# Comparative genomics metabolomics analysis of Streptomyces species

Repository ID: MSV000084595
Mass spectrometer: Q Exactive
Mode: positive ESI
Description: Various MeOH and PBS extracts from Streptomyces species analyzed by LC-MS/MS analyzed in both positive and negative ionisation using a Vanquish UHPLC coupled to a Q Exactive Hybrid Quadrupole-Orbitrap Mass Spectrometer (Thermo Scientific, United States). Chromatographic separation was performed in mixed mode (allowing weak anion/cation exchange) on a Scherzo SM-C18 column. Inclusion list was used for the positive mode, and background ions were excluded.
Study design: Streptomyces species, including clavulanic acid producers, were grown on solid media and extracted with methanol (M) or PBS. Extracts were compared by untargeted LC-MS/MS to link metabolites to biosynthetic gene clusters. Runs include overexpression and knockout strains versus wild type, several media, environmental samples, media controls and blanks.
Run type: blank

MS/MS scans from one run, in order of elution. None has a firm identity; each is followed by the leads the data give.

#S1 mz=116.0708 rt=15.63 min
70.0658[1000] <C4H8N+ pyrrolinium (proline/pyrrolidine immonium)>
74.9382[322]
116.0709[306] <C5H10NO2+ precursor>
93.0372[287]
92.9486[231]
75.0267[69]
110.9590[65]
92.9996[37]
72.0285[36]
74.0607[24]
Assignment: [M+H]+ of C5H9NO2, probably Proline, O=C(O)C1CCCN1. Estimated probability 0.80.
Candidates for C5H9NO2 [M+H]+, with the chance of each: Proline, O=C(O)C1CCCN1 (80%); not listed (20%)

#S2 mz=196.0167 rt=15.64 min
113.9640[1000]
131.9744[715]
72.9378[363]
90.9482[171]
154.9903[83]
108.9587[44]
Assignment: Reads as inorganic or metal-containing ion. Estimated probability 0.80.

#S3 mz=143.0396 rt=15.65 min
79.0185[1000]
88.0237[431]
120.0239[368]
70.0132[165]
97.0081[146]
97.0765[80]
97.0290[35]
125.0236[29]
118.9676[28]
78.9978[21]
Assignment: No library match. No confident formula.

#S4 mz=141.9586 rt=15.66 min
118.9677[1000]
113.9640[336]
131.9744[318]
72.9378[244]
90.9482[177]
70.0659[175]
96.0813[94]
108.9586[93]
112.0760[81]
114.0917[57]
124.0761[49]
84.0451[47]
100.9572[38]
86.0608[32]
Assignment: Probably not a sample metabolite as such: chromium adduct ion, CrC2H4NO3+. Estimated probability 0.67.

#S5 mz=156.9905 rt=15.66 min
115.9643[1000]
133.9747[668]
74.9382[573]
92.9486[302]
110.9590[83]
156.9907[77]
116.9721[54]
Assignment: Reads as inorganic or metal-containing ion. Estimated probability 0.80.

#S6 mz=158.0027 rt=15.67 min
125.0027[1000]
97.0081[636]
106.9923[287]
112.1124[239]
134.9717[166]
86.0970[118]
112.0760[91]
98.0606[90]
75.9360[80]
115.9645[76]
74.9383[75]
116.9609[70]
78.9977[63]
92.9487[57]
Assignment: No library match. No confident formula.

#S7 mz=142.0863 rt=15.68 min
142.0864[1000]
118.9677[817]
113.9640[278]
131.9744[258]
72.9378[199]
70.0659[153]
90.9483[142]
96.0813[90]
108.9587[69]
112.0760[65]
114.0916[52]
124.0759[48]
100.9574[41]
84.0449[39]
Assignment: Tentative composition C7H12NO2+. Much of the strong signal is not assigned to this ion.

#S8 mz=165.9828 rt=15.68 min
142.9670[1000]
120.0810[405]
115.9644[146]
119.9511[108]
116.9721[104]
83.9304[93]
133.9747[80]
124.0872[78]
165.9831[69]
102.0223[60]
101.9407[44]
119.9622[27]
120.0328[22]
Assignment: Reads as inorganic or metal-containing ion. Estimated probability 0.80.

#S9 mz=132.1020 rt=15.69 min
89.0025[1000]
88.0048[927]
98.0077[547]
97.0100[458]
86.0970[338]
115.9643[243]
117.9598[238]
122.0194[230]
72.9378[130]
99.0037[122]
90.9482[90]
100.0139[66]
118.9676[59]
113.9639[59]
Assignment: C6H14NO2+; most likely C6H13NO2 as [M+H]+. No structure assigned. Much of the strong signal is not assigned to this ion.

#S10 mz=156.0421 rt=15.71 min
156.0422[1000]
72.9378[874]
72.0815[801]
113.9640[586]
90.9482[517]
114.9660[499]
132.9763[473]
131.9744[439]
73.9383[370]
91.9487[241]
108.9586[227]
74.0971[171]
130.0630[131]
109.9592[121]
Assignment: Reads as inorganic or metal-containing ion. This scan alone may not settle the call. Estimated probability 0.78.

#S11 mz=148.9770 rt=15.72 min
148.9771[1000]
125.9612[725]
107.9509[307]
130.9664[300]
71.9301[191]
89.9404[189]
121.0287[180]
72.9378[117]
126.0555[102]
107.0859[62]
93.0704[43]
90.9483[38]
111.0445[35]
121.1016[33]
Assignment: Probably not a sample metabolite as such: iron adduct ion, FeC2H7NO3+. Estimated probability 0.97.

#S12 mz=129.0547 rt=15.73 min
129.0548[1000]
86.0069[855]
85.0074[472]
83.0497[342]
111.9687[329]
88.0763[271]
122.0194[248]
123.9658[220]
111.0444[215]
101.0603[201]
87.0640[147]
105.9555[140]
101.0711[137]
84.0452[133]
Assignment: C6H9O3+; most likely C6H8O3 as [M+H]+. No structure assigned. Much of the strong signal is not assigned to this ion.

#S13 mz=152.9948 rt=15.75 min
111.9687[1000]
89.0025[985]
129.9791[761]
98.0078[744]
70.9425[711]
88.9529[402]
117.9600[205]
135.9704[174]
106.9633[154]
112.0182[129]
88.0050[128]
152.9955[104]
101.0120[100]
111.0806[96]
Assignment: Reads as inorganic or metal-containing ion. This scan alone may not settle the call. Estimated probability 0.78.

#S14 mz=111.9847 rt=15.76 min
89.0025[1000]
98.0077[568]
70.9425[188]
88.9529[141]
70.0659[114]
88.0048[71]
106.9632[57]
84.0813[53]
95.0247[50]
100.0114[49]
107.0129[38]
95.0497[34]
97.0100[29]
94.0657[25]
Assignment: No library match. No confident formula.

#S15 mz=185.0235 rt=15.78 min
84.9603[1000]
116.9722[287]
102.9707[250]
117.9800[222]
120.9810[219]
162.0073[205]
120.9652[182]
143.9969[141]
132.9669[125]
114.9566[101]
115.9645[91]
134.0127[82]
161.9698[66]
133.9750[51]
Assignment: Reads as inorganic or metal-containing ion. Estimated probability 0.80.

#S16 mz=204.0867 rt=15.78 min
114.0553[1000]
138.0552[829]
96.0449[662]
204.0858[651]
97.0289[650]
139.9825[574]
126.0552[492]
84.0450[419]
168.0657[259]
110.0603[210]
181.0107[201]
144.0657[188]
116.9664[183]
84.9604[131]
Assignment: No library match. No confident formula. Neutral losses: 2 H2O to 168.0657, C2H4O2 to 144.0657. By mass alone: 144.0657 C6H10NO3+, 138.0552 C7H8NO2+, 126.0552 C6H8NO2+, 114.0553 C5H8NO2+, 110.0603 C6H8NO+, 97.0289 C5H5O2+, 96.0449 C5H6NO+, 84.0450 C4H6NO+. Commonly read as 84.0450 (glutamate or glutamine fragment), though other structures fit.

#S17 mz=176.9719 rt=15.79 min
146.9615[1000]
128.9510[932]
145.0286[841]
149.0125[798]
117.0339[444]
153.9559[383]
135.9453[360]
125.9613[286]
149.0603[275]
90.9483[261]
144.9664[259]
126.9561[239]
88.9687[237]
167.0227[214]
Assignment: Probably not a sample metabolite as such: iron adduct ion, FeC4H6N2ONa+. Estimated probability 0.93.

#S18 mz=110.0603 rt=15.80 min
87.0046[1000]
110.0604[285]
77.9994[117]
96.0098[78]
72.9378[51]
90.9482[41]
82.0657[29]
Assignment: Tentative composition C6H8NO+. Much of the strong signal is not assigned to this ion.

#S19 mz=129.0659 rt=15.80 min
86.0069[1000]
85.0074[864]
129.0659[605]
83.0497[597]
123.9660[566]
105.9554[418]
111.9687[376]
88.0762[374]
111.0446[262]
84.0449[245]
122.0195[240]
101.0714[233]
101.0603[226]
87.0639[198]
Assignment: Tentative composition C5H9N2O2+. The call may need more than this one scan. Much of the strong signal is not assigned to this ion.

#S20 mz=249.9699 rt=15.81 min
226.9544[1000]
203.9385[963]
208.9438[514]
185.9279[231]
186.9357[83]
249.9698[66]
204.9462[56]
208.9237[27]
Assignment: Reads as inorganic or metal-containing ion. Estimated probability 0.80.

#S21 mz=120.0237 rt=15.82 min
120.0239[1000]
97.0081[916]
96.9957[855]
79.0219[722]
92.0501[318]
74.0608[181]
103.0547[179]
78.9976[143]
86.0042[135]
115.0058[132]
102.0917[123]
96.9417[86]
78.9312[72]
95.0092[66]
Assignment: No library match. No confident formula.

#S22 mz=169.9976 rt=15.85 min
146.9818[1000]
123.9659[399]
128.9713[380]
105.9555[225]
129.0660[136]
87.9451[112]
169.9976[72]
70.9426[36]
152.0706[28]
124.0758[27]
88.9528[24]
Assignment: Reads as inorganic or metal-containing ion. Estimated probability 0.80.

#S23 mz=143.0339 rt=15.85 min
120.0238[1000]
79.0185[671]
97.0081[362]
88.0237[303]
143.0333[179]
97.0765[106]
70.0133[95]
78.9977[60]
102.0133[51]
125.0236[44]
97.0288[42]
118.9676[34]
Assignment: C6H7O4+; most likely C6H6O4 as [M+H]+. No structure assigned. Much of the strong signal is not assigned to this ion.

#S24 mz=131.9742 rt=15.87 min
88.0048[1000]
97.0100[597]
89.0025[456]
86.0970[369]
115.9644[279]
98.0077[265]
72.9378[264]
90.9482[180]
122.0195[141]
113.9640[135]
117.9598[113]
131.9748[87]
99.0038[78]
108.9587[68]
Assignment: Probably not a sample metabolite as such: iron adduct ion, FeC2H6NO2+. This scan alone may not settle the call. Estimated probability 0.95.

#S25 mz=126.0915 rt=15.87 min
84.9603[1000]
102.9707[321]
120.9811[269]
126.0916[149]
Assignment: Composition C7H12NO+; not identified further. This scan alone may not settle the call. Much of the strong signal is not assigned to this ion.

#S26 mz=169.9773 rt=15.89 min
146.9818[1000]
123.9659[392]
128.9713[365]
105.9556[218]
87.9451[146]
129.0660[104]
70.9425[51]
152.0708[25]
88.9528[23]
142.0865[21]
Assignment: Reads as inorganic or metal-containing ion. Estimated probability 0.80.

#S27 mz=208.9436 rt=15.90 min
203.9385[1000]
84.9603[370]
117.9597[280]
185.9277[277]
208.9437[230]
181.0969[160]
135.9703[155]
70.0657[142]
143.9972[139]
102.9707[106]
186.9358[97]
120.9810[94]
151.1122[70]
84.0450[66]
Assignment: Reads as inorganic or metal-containing ion. Estimated probability 0.80.

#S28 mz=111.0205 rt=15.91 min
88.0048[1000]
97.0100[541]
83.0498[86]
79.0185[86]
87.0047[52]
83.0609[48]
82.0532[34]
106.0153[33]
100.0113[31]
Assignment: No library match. No confident formula.

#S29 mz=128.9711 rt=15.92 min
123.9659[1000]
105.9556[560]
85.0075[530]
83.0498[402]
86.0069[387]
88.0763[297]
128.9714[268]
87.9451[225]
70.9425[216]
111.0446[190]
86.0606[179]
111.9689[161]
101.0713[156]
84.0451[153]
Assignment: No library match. No confident formula.
